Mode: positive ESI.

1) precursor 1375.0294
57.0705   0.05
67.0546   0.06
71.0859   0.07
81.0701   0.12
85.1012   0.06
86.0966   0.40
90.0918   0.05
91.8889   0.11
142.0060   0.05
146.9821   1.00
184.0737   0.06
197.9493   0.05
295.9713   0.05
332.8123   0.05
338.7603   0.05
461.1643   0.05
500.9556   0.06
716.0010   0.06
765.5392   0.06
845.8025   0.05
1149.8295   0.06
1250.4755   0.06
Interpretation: Fragments with one fitting formula: 90.0918 C4H12NO+, 86.0966 C5H12N+, 85.1012 C6H13+, 81.0701 C6H9+, 71.0859 C5H11+, 67.0546 C5H7+. Retention time: 442 s.

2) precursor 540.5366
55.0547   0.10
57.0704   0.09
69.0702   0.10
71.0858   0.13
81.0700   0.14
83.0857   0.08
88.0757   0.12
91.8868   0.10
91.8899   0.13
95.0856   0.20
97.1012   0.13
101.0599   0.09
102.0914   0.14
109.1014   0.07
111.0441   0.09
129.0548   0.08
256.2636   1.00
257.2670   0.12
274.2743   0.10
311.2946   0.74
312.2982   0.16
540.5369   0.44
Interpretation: Ion formula probably C34H70NO3+. A better scan would help confirm this. Confidence 0.89. Retention time: 408 s.
Assigned peaks: 540.5369 C34H70NO3+ precursor; 311.2946 C20H39O2+; 274.2743 C16H36NO2+; 256.2636 C16H34NO+; 129.0548 C6H9O3+; 111.0441 C6H7O2+; 109.1014 C8H13+; 102.0914 C5H12NO+; 101.0599 C5H9O2+; 97.1012 C7H13+; 95.0856 C7H11+; 88.0757 C4H10NO+; 83.0857 C6H11+; 81.0700 C6H9+; 71.0858 C5H11+; 69.0702 C5H9+; 57.0704 C4H9+; 55.0547 C4H7+
Candidates for C34H69NO3 [M+H]+, with the chance of each: 2-[dodecyl(2-hydroxyethyl)amino]ethyl octadecanoate, CCCCCCCCCCCCCCCCCC(=O)OCCN(CCO)CCCCCCCCCCCC: 0.11; not listed: 0.89

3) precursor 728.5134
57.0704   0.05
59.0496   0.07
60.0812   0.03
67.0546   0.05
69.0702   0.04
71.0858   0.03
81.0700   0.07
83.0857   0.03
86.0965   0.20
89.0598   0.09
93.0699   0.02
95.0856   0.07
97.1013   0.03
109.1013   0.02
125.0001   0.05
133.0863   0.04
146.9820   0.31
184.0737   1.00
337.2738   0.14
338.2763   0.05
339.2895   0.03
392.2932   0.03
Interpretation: Fragments with one fitting formula: 95.0856 C7H11+, 89.0598 C4H9O2+, 86.0965 C5H12N+, 81.0700 C6H9+, 67.0546 C5H7+, 59.0496 C3H7O+. Retention time: 414 s.

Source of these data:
Source: Homo sapiens
Mass spectrometer: Q Exactive
Study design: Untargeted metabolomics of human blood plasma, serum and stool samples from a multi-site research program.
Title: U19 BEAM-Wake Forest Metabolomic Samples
